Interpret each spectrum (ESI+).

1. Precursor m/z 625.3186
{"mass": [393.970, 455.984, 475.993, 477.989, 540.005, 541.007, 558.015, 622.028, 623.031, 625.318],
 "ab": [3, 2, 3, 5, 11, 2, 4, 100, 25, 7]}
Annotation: Tentative composition C30H50NaO12+. A better scan would help confirm this. Much of the strong signal is not assigned to this ion. Retention time: 5.8 min.

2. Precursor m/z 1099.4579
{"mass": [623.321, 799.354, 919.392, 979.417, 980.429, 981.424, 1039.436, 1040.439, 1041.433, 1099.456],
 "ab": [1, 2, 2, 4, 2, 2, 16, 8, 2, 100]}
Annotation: Losses from the precursor: C2H4O2 to 1039.436, C6H12O6 to 919.392. No confident formula. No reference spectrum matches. Retention time: 6.2 min.

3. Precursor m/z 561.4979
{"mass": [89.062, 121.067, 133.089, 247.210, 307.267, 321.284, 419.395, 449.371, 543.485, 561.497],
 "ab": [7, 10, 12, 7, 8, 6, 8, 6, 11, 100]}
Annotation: Losses from the precursor: H2O to 543.485. No confident formula. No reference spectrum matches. Retention time: 6.9 min.

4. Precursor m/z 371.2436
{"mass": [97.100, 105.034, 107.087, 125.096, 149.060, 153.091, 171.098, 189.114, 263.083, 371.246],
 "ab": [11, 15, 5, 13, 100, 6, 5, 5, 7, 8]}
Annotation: By mass alone: 97.100 C7H13+. Formula candidates: C21H31N4O2+ (score 0.13, explains 68%). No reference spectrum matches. Retention time: 6.1 min.

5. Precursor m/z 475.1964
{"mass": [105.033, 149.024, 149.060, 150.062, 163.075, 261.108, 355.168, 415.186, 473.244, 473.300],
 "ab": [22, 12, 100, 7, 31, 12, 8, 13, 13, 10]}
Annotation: Likely formula C25H30O9 ([M+H]+, ion C25H31O9+). Likely class: Benzene and substituted derivatives. Another ion of the same compound would help confirm this. Retention time: 5.7 min.
Annotated peaks: 105.033: C7H5O+; 149.024: C8H5O3+; 149.060: C9H9O2+; 163.075: C10H11O2+

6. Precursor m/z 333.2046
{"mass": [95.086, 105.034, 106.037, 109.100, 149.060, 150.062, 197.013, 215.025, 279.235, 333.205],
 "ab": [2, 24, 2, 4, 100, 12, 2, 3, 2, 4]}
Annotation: Tentative composition C20H29O4+. A better scan would help confirm this. Retention time: 5.6 min.
Annotated peaks: 105.034: C7H5O+; 109.100: C8H13+; 149.060: C9H9O2+; 333.205: precursor

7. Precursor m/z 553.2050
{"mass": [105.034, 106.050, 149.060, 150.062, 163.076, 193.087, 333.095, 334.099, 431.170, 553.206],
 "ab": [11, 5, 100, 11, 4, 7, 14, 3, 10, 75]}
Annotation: Likely formula C28H34O10 ([M+Na]+, ion C28H34NaO10+). Retention time: 6.8 min.
Structure candidates for C28H34O10 [M+Na]+, most likely first: bis[2-(2-benzoyloxyethoxy)ethyl] hexanedioate, O=C(CCCCC(=O)OCCOCCOC(=O)c1ccccc1)OCCOCCOC(=O)c1ccccc1: 0.30; something else: 0.70
Annotated peaks: 105.034: C7H5O+; 149.060: C9H9O2+; 163.076: C10H11O2+; 193.087: C11H13O3+; 553.206: precursor

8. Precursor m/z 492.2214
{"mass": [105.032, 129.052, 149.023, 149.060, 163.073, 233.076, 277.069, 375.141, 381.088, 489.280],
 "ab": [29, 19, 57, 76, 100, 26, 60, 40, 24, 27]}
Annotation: Likely formula C25H30O9 ([M+NH4]+, ion C25H34NO9+). Likely class: Benzene and substituted derivatives. Another ion of the same compound would help confirm this. Retention time: 5.7 min.
Annotated peaks: 105.032: C7H5O+; 129.052: C6H9O3+; 149.023: C8H5O3+; 149.060: C9H9O2+; 163.073: C10H11O2+; 277.069: C14H13O6+; 375.141: C20H23O7+

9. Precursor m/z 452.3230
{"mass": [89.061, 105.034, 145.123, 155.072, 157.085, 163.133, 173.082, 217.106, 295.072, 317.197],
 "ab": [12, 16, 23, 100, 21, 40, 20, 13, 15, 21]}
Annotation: [M+NH4]+ of C22H42O8; probably Bis[2-(2-butoxyethoxy)ethyl] hexandioate, CCCCOCCOCCOC(=O)CCCCC(=O)OCCOCCOCCCC or a near isomer. Retention time: 6.6 min.
Structure candidates for C22H42O8 [M+NH4]+, most likely first: Bis[2-(2-butoxyethoxy)ethyl] hexandioate, CCCCOCCOCCOC(=O)CCCCC(=O)OCCOCCOCCCC: 0.44; bis[2-[2-(2-methylpropoxy)ethoxy]ethyl] hexanedioate, CC(C)COCCOCCOC(=O)CCCCC(=O)OCCOCCOCC(C)C: 0.08; bis[2-(2-butoxyethoxy)ethyl] 2-propylpropanedioate, CCCCOCCOCCOC(=O)C(CCC)C(=O)OCCOCCOCCCC: 0.04; something else: 0.44
Annotated peaks: 89.061: C4H9O2+; 105.034: C7H5O+; 145.123: C8H17O2+; 155.072: C8H11O3+; 157.085: C8H13O3+; 163.133: C8H19O3+; 217.106: C10H17O5+

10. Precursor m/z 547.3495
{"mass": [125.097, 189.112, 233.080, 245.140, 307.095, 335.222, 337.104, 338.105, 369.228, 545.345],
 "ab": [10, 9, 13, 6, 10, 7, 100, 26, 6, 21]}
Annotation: Tentative composition C28H51O10+. A better scan would help confirm this. Much of the strong signal is not assigned to this ion. Retention time: 5.6 min.

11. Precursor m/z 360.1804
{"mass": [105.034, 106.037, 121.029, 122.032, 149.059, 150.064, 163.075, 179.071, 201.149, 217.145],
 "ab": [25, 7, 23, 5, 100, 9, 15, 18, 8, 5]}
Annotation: Composition C20H26NO5+; not identified further. A better scan would help confirm this. Retention time: 6.0 min.
Annotated peaks: 105.034: C7H5O+; 121.029: C7H5O2+; 149.059: C9H9O2+; 163.075: C10H11O2+; 179.071: C10H11O3+; 201.149: C11H21O3+; 217.145: C11H21O4+

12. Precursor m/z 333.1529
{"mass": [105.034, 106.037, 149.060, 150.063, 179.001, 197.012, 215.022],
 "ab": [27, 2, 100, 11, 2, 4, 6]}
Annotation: Likely Diethylene glycol dibenzoate, O=C(OCCOCCOC(=O)c1ccccc1)c1ccccc1 (C18H18O5, [M+NH4]+). What was isolated is the M+1 isotope of that ion. Retention time: 6.0 min.

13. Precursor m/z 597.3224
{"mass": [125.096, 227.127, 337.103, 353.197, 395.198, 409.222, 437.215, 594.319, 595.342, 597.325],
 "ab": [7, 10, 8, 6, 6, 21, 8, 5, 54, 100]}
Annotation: Composition C29H50NaO11+; not identified further. A better scan would help confirm this. Retention time: 5.7 min.

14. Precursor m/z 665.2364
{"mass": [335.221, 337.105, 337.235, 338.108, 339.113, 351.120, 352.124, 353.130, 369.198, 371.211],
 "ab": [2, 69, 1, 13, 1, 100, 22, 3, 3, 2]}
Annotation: Formula candidates: C32H42O13P+ (score 0.17, explains 100%). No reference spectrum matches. Retention time: 6.3 min.

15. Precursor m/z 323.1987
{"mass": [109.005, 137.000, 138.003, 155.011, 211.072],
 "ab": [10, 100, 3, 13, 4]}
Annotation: Likely formula C15H31O5P ([M+H]+, ion C15H32O5P+). Likely class: Organic phosphonic acids and derivatives. Retention time: 6.4 min.
Structure candidates for C15H31O5P [M+H]+, most likely first: butyl 3-dibutoxyphosphorylpropanoate, CCCCOC(=O)CCP(=O)(OCCCC)OCCCC: 0.49; something else: 0.51
Annotated peaks: 109.005: C2H6O3P+; 137.000: C3H6O4P+

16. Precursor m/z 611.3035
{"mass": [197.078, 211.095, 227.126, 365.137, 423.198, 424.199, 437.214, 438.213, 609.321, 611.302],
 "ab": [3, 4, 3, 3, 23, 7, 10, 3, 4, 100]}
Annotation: Tentative composition C29H48NaO12+. Retention time: 5.6 min.
Annotated peaks: 365.137: C13H26NaO10+; 611.302: precursor

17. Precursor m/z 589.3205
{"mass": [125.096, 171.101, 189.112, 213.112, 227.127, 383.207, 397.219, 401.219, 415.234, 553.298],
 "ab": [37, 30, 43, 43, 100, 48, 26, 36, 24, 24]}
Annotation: Tentative composition C29H49O12+. Retention time: 5.6 min.
Annotated peaks: 125.096: C8H13O+; 171.101: C9H15O3+; 189.112: C9H17O4+; 213.112: C11H17O4+; 227.127: C12H19O4+; 383.207: C20H31O7+; 397.219: C21H33O7+; 401.219: C20H33O8+; 415.234: C21H35O8+; 553.298: C29H45O10+

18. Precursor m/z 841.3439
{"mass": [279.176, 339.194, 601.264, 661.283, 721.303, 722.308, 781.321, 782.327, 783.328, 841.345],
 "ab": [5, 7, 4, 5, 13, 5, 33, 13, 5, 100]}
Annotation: Losses from the precursor: C2H4O2 to 781.321, C6H12O6 to 661.283. No confident formula. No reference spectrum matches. Retention time: 5.7 min.

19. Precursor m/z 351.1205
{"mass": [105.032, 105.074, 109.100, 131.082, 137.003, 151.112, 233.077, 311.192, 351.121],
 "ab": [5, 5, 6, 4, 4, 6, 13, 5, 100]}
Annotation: Composition C21H19O5+; not identified further. A better scan would help confirm this. Retention time: 6.3 min.

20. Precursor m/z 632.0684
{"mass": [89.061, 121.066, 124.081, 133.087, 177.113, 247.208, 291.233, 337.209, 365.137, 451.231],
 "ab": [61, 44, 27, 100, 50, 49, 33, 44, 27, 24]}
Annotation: By mass alone: 89.061 C4H9O2+. Possible markers: 89.061 (polyethylene glycol unit). No confident formula. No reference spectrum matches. Retention time: 6.8 min.

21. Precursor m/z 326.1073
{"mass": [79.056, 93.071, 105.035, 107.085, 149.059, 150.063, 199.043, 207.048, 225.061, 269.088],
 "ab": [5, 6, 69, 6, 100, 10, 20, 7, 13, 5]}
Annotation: By mass alone: 93.071 C7H9+, 79.056 C6H7+. Formula candidates: C11H20NO10+ (score 0.50, explains 92%). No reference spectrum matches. Retention time: 6.1 min.

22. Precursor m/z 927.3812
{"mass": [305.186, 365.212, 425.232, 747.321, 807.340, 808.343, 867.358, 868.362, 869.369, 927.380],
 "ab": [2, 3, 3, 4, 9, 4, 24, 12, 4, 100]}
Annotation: Losses from the precursor: C2H4O2 to 867.358, C6H12O6 to 747.321. No confident formula. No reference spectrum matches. Retention time: 5.9 min.

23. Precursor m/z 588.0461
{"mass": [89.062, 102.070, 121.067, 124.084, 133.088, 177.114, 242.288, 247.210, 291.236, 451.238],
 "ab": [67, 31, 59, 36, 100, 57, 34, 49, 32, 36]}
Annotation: No confident formula. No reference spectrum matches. Retention time: 6.9 min.

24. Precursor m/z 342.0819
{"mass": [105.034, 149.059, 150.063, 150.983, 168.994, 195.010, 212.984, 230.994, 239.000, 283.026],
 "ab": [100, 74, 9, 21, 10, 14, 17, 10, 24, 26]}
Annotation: Likely calcium adduct ion: CaC17H19N2OCl+. Retention time: 6.0 min.

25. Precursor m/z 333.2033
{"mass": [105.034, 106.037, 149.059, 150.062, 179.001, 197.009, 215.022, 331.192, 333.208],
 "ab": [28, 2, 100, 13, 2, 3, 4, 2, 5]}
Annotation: Likely formula C18H30O4 ([M+Na]+, ion C18H30NaO4+). Another ion of the same compound would help confirm this. Retention time: 6.5 min.
Annotated peaks: 105.034: C7H5O+; 149.059: C9H9O2+

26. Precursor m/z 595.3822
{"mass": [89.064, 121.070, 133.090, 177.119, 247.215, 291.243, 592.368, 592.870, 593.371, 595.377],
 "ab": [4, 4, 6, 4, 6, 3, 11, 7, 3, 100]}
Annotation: Tentative composition C31H56NaO9+. A better scan would help confirm this. Retention time: 7.0 min.

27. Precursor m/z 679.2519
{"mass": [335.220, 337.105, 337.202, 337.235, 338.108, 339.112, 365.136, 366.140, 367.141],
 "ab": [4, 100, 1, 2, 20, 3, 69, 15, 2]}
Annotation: Likely formula C19H20O5 ([2M+Na]+, ion C38H40NaO10+). Another ion of the same compound would help confirm this. Retention time: 6.5 min.

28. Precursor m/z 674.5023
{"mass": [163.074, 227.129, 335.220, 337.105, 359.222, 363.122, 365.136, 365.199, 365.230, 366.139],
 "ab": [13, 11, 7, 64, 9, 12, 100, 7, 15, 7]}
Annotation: Tentative composition C33H72NO12+. Retention time: 5.9 min.

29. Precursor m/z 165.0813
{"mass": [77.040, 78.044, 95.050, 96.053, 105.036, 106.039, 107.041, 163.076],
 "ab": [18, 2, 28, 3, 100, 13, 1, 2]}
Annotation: Tentative composition C10H11O2+. What was isolated is the M+2 isotope of that ion. Retention time: 6.8 min.

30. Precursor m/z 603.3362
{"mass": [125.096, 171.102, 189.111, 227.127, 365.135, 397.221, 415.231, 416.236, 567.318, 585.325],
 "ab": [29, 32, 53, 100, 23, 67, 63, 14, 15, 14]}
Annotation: Tentative composition C30H51O12+. Retention time: 5.8 min.
Annotated peaks: 125.096: C8H13O+; 171.102: C9H15O3+; 189.111: C9H17O4+; 227.127: C12H19O4+; 397.221: C21H33O7+; 415.231: C21H35O8+; 567.318: C30H47O10+; 585.325: C30H49O11+

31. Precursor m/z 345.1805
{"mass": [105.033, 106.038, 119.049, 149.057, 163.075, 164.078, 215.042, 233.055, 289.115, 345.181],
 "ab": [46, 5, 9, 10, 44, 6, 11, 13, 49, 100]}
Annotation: Likely formula C15H31O5P ([M+Na]+, ion C15H31NaO5P+). Likely class: Organic phosphonic acids and derivatives. A better scan would help confirm this. Retention time: 6.4 min.
Structure candidates for C15H31O5P [M+Na]+, most likely first: butyl 3-dibutoxyphosphorylpropanoate, CCCCOC(=O)CCP(=O)(OCCCC)OCCCC: 0.33; butyl 2-dibutoxyphosphorylpropanoate, CCCCOC(=O)C(C)P(=O)(OCCCC)OCCCC: 0.05; something else: 0.62
Annotated peaks: 105.033: C7H5O+; 119.049: C8H7O+; 163.075: C10H11O2+; 215.042: C7H13NaO4P+; 233.055: C7H15NaO5P+; 289.115: C11H23NaO5P+; 345.181: precursor

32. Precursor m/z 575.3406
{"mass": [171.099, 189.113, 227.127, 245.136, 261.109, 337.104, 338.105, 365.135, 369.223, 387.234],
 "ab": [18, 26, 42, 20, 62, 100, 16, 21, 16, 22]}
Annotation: Tentative composition C29H51O11+. Retention time: 5.7 min.
Annotated peaks: 189.113: C9H17O4+; 227.127: C12H19O4+; 245.136: C12H21O5+; 261.109: C15H17O4+; 369.223: C20H33O6+; 387.234: C20H35O7+

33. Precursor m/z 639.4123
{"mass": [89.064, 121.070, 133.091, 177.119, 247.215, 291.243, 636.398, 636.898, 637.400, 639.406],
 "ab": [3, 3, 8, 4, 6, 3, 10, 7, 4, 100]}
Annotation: Tentative composition C33H60NaO10+. A better scan would help confirm this. Retention time: 7.0 min.

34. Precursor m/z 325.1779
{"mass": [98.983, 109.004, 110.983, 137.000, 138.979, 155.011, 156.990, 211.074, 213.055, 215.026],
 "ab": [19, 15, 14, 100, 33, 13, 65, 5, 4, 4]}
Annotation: Likely formula C14H29O6P ([M+H]+, ion C14H30O6P+). Retention time: 6.5 min.
Structure candidates for C14H29O6P [M+H]+, most likely first: CCCCOC(=O)COP(=O)(OCCCC)OCCCC (in silico): 0.10; something else: 0.90
Annotated peaks: 98.983: H4O4P+; 109.004: C2H6O3P+; 110.983: CH4O4P+; 137.000: C3H6O4P+; 138.979: C2H4O5P+; 156.990: C2H6O6P+; 211.074: C7H16O5P+

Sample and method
Sample origin: Homo sapiens
Instrument: maXis
Preparation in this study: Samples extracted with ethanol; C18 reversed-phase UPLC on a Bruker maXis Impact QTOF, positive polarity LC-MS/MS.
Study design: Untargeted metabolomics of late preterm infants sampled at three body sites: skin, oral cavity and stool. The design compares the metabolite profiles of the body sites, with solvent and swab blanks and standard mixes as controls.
Method: C18 RP-UPLC maXis Impact positive mode
Material: skin swab
Clinical group: healthy late preterm infant
